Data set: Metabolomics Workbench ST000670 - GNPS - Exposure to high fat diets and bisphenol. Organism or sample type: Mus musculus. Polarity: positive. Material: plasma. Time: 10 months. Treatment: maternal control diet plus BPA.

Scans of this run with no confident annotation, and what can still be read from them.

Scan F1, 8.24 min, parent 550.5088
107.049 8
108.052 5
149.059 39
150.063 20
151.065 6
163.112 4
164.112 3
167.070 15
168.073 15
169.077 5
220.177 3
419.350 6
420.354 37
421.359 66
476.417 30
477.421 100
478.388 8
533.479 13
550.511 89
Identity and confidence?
Tentative composition C35H66NO3+. The selected precursor is its M+2 isotope peak.

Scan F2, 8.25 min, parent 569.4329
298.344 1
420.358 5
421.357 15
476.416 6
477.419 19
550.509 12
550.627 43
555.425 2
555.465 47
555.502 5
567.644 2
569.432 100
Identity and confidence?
Ion formula C35H62KO3+; adduct and structure open. This ion alone may not settle the call. Much of the strong signal is not assigned to this ion.

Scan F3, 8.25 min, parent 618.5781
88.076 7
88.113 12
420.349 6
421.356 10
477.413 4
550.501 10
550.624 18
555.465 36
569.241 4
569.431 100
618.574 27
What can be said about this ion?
Fragments with one fitting formula: 88.113 C5H14N+, 88.076 C4H10NO+.

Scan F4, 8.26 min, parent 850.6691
184.072 10 C5H15NO4P+
491.377 1
493.392 1
569.428 1
630.572 3
651.644 1
662.605 34
669.492 1
669.540 34
669.647 2
791.610 1
850.669 100 precursor
What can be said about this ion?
Likely formula C50H92NO7P ([M+H]+, ion C50H93NO7P+). This scan alone may not settle the call.

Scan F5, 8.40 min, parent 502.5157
89.062 5
107.070 29 C4H11O3+
133.086 5
165.091 2
289.275 38 C17H37O3+
303.296 52
359.203 2
369.350 7
485.353 36
485.493 40 C31H65O3+ loss of NH3
502.521 100 precursor
Identity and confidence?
Tentative composition C31H68NO3+.
Chance of each structure for C31H64O3 [M+NH4]+: CCCCCCCCCCCCCCCCCCCCCCCCCCCOCCOCCO (in silico) (11%); CCCCCCCCCCCCCCOCCOCCOCCCCCCCCCCCCC (in silico) (4%); something else (85%)

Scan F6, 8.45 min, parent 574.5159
59.063 18
147.044 6 C9H7O2+
165.054 4
203.105 7 C13H15O2+
221.121 13
259.170 24 C17H23O2+
473.403 24 C31H53O3+
478.385 7
508.550 47
529.458 100 C35H61O3+ loss of C2H7N
566.468 7
566.596 30
574.522 51 precursor
Annotation?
Likely formula C37H64O3 ([M+NH4]+, ion C37H68NO3+).
Chance of each structure for C37H64O3 [M+NH4]+: CCCCCCCCCCCCCCCCCCCCOC(=O)C=Cc1cc(C(C)(C)C)c(O)c(C(C)(C)C)c1 (in silico) (20%); something else (80%)

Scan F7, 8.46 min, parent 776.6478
184.073 27 C5H15NO4P+
313.273 9 C19H37O3+
327.290 14 C20H39O3+
341.305 13 C21H41O3+
579.534 85 C37H71O4+
614.405 3
614.482 3
614.572 12
776.651 100 precursor
What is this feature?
A weak lead: PC O-36:0, C44H90NO7P, [M+H]+. This scan alone may not settle the call.

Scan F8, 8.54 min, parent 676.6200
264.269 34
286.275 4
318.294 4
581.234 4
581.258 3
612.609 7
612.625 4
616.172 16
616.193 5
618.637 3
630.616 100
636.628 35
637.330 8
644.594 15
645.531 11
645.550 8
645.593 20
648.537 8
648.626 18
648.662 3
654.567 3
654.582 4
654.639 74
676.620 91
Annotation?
Reads as inorganic or metal-containing ion.

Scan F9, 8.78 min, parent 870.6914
184.073 18 C5H15NO4P+
650.642 3 C42H84NO3+
668.651 4
690.635 66
870.695 100 precursor
Best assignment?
Likely formula C50H96NO8P ([M+H]+, ion C50H97NO8P+). Class: Glycerophospholipids.

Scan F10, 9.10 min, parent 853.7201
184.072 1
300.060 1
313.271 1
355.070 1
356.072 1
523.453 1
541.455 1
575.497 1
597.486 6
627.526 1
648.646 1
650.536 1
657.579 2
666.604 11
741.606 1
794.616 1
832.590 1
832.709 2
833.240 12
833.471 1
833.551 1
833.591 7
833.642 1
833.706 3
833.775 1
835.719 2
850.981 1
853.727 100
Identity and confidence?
Tentative composition C55H97O6+. This scan alone may not settle the call.

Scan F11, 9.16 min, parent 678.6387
337.274 26 C21H37O3+
339.289 4
580.540 8 C40H70NO+ loss of C3H14O3
618.180 9
620.510 5
643.600 59 C43H79O3+ loss of H2O + NH3
660.658 6
661.437 4
661.611 32 C43H81O4+ loss of NH3
674.478 4
674.507 4
674.558 5
674.642 100
678.641 42 precursor
Identity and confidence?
Ion formula C43H84NO4+; adduct and structure open. Class: Glycerolipids.

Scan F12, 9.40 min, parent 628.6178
313.274 32 C19H37O3+
341.305 6 C21H41O3+
383.317 3
411.345 5
467.408 4
593.586 100 C39H77O3+ loss of H2O + NH3
611.596 26 C39H79O4+ loss of NH3
628.623 21 precursor
Annotation?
Likely formula C39H78O4 ([M+NH4]+, ion C39H82NO4+). This scan alone may not settle the call.

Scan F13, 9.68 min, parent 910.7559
337.275 2
339.288 3 C21H39O3+
491.409 26 C31H55O4+
493.423 29 C31H57O4+
519.446 2
573.485 3 C37H65O4+
575.499 6 C37H67O4+
589.480 5 C37H65O5+
597.488 4 C39H65O4+
599.500 29 C39H67O4+
601.517 35 C39H69O4+
623.501 21 C41H67O4+
625.518 9 C41H69O4+
627.530 2
651.532 6 C43H71O4+
679.565 2
773.665 4 C49H89O6+
790.622 2
790.690 66
893.721 11 C57H97O7+ loss of NH3
910.751 100 precursor
Best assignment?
Tentative composition C57H100NO7+. This scan alone may not settle the call.

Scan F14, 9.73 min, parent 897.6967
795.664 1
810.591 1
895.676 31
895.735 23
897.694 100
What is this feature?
Tentative composition C57H94NaO6+. This scan alone may not settle the call.

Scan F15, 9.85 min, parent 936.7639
337.274 4 C21H37O3+
597.488 33 C39H65O4+
599.502 7 C39H67O4+
621.486 10 C41H65O4+
623.502 14 C41H67O4+
625.518 6 C41H69O4+
901.728 10 C59H97O6+ loss of H2O + NH3
918.753 100 C59H100NO6+ loss of H2O
936.770 49 precursor
Annotation?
Tentative composition C59H102NO7+. This ion alone may not settle the call.
